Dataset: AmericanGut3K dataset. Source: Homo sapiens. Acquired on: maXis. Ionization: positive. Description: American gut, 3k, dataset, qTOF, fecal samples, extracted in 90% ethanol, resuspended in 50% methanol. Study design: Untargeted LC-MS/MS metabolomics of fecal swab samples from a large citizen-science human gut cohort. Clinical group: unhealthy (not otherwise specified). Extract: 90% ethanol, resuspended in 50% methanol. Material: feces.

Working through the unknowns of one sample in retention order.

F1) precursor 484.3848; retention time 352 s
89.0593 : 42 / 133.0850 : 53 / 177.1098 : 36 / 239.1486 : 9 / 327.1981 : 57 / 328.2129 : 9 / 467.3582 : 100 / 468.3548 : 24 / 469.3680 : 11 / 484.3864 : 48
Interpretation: Tentative composition C24H54NO8+. This scan alone may not settle the call.

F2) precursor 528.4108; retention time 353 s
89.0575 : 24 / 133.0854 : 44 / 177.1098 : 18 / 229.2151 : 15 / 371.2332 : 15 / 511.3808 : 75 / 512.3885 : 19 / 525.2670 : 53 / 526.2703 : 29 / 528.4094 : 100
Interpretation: Tentative composition C26H58NO9+. This scan alone may not settle the call.

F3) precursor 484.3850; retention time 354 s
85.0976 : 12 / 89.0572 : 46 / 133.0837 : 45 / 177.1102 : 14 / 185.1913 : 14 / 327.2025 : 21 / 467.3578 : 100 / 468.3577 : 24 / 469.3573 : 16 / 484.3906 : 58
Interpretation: Tentative formulas, best first: C23H55N3O5P+ 0.54. If C23H55N3O5P+: fragment formulas: 467.3578 C23H52N2O5P+, 327.2025 C13H32N2O5P+. Neutral losses: NH3 to 467.3578.

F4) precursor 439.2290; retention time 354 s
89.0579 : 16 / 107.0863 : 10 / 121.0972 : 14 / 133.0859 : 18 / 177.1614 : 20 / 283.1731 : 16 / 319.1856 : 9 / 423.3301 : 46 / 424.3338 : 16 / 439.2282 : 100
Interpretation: C21H36NaO8+; most likely C21H36O8 as [M+Na]+. No structure assigned.

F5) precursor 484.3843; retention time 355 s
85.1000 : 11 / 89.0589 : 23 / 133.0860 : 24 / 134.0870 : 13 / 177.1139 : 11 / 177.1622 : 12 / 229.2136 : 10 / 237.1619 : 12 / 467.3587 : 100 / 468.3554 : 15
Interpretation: Tentative composition C24H54NO8+. This scan alone may not settle the call.

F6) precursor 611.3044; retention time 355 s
177.1090 : 10 / 229.1918 : 7 / 371.2170 : 9 C21H32NaO4+ / 429.2596 : 8 / 431.2365 : 15 C23H36NaO6+ loss of C6H12O6 / 491.2575 : 16 C25H40NaO8+ loss of C4H8O4 / 551.2839 : 14 C29H43O10+ loss of H5NaO2 / 552.2820 : 8 / 609.3270 : 27 / 611.3024 : 100 C29H48NaO12+ (precursor)
Interpretation: Tentative composition C29H48NaO12+. This scan alone may not settle the call.

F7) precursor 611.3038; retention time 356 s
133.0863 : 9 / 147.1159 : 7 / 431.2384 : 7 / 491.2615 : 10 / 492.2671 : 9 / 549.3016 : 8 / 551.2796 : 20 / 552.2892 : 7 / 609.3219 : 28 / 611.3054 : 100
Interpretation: Neutral losses: C2H4O2 to 551.2796, C6H12O6 to 431.2384. Fragments with one fitting formula: 147.1159 C11H15+.

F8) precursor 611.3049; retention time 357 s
89.0586 : 5 C4H9O2+ / 133.0837 : 6 / 229.1972 : 5 / 431.2401 : 10 C23H36NaO6+ loss of C6H12O6 / 489.2772 : 5 C26H42NaO7+ loss of C3H6O5 / 491.2621 : 15 C27H39O8+ loss of C2H9NaO4 / 551.2833 : 23 C29H43O10+ loss of H5NaO2 / 552.2831 : 7 / 609.3205 : 22 / 611.3019 : 100 C29H48NaO12+ (precursor)
Interpretation: Tentative composition C29H48NaO12+. This scan alone may not settle the call.

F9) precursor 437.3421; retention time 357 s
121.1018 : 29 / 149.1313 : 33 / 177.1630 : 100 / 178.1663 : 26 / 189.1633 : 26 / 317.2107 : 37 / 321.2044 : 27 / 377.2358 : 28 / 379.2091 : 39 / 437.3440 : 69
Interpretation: Fragments with one fitting formula: 149.1313 C11H17+.

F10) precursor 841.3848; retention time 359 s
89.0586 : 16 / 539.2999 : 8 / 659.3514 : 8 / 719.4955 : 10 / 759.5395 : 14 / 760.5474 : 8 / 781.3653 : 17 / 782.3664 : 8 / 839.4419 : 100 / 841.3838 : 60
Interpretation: Tentative composition C41H54N8NaO10+. This scan alone may not settle the call.

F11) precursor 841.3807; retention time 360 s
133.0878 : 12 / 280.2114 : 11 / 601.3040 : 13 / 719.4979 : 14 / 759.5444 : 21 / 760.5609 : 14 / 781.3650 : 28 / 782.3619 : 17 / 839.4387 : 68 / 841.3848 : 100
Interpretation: Tentative composition C41H54N8NaO10+. This scan alone may not settle the call.

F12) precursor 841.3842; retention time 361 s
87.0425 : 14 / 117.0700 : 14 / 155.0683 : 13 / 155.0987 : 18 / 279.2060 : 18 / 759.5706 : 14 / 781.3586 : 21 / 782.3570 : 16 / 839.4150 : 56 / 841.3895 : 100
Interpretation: Neutral losses: C2H4O2 to 781.3586. Fragments with one fitting formula: 117.0700 C9H9+, 87.0425 C4H7O2+.

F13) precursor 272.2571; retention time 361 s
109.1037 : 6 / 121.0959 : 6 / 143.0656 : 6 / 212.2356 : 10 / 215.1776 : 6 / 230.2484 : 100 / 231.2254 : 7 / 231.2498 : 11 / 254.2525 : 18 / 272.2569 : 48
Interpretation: Ion formula C16H34NO2+; adduct and structure open. This scan alone may not settle the call.

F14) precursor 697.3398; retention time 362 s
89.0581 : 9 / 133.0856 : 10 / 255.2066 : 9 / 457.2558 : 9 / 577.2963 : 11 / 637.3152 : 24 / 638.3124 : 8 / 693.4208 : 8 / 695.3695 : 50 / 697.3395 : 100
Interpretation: Tentative composition C33H54NaO14+. This scan alone may not settle the call.

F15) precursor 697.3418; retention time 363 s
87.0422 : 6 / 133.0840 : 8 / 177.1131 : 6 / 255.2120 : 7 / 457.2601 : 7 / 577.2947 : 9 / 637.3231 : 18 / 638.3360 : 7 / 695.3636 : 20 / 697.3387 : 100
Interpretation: Tentative composition C33H54NaO14+. This scan alone may not settle the call.

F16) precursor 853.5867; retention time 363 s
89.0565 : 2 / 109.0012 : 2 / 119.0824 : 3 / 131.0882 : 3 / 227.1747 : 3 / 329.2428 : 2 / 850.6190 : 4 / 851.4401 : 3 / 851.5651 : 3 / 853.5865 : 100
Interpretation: Tentative composition C42H86NaO15+. This ion alone may not settle the call.

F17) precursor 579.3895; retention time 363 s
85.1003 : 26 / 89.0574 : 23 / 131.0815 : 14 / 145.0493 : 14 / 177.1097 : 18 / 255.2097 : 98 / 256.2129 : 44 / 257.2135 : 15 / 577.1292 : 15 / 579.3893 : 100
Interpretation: Tentative composition C33H55O8+. This scan alone may not settle the call.

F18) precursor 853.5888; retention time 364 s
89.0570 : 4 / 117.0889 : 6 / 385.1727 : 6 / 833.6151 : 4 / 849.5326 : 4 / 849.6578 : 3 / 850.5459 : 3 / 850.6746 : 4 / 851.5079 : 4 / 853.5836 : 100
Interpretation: Tentative composition C42H86NaO15+. This ion alone may not settle the call.

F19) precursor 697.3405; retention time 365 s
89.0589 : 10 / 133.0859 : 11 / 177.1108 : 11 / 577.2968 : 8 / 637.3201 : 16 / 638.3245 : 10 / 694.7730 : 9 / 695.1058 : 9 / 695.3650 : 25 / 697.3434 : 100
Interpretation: Neutral losses: C2H4O2 to 637.3201. Fragments with one fitting formula: 133.0859 C6H13O3+, 89.0589 C4H9O2+.

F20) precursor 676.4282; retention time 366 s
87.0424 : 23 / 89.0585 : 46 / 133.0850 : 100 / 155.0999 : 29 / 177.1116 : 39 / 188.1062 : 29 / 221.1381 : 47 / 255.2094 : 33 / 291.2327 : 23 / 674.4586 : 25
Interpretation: Tentative composition C34H62NO12+. This scan alone may not settle the call.

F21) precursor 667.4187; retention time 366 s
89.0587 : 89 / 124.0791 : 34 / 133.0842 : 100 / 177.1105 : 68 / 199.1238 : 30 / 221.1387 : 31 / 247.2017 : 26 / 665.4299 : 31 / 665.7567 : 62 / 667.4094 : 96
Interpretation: Fragments with one fitting formula: 89.0587 C4H9O2+.

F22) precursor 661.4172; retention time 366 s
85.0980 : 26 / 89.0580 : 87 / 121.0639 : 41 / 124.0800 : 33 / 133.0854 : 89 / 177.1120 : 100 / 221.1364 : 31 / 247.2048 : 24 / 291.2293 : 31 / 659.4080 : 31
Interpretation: Fragments with one fitting formula: 133.0854 C6H13O3+.

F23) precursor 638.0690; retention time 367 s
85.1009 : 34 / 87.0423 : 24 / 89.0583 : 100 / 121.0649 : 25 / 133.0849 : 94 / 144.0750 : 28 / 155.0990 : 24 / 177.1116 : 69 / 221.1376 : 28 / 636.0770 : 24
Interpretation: Fragments with one fitting formula: 144.0750 C5H10N3O2+, 121.0649 C8H9O+, 89.0583 C4H9O2+, 85.1009 C6H13+.

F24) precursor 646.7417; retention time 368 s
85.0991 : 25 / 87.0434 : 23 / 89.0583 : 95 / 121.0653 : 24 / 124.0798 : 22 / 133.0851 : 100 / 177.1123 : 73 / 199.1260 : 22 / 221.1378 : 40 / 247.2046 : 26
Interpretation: Fragments with one fitting formula: 89.0583 C4H9O2+, 87.0434 C4H7O2+.

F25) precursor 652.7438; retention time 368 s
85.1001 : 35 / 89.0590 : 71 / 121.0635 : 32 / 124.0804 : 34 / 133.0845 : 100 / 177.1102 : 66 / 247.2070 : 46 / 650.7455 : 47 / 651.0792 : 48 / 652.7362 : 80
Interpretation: Fragments with one fitting formula: 89.0590 C4H9O2+, 85.1001 C6H13+.

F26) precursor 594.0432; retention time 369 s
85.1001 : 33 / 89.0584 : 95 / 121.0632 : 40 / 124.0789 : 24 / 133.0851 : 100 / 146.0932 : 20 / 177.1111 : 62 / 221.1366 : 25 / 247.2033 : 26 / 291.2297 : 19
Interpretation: Fragments with one fitting formula: 89.0584 C4H9O2+, 85.1001 C6H13+.

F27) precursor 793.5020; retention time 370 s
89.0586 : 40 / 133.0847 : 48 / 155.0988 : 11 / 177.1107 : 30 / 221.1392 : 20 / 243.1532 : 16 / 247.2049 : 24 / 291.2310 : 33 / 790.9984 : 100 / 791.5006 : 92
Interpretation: Fragments with one fitting formula: 89.0586 C4H9O2+.

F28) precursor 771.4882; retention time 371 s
89.0586 : 47 C4H9O2+ / 133.0846 : 53 C6H13O3+ / 177.1105 : 43 / 221.1358 : 18 C10H21O5+ / 227.1996 : 20 C14H27O2+ / 243.1508 : 12 / 247.2047 : 18 C17H27O+ / 291.2298 : 19 C19H31O2+ / 768.9831 : 100 / 769.4865 : 75
Interpretation: Tentative composition C39H72NaO13+. This scan alone may not settle the call.
Chance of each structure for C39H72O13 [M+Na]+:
  CCCCCCCCCc1ccc(OCCOCCOCCOCCOCCOCCOCCOCCOCCOCCOCCOCCO)cc1 (0.30)
  CCCCCCC(C)(C)c1ccc(OCCOCCOCCOCCOCCOCCOCCOCCOCCOCCOCCOCCO)cc1 (0.05)
  other (0.65)

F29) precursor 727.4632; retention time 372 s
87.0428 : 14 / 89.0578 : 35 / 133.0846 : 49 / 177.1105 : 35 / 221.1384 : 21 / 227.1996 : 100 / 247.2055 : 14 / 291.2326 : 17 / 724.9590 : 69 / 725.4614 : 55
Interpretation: Fragments with one fitting formula: 87.0428 C4H7O2+.

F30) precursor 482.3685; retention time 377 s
227.2002 : 100 C14H27O2+ / 228.2037 : 21 / 465.3423 : 14 C24H49O8+ loss of NH3 / 482.3702 : 8 C24H52NO8+ (precursor)
Interpretation: [M+NH4]+ of C24H48O8; probably CCCCCCCCCCCC(=O)OCCOCCOCCOCCOCCOCCO or a near isomer.
Chance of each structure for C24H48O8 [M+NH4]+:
  CCCCCCCCCCCC(=O)OCCOCCOCCOCCOCCOCCO (0.77)
  other (0.23)
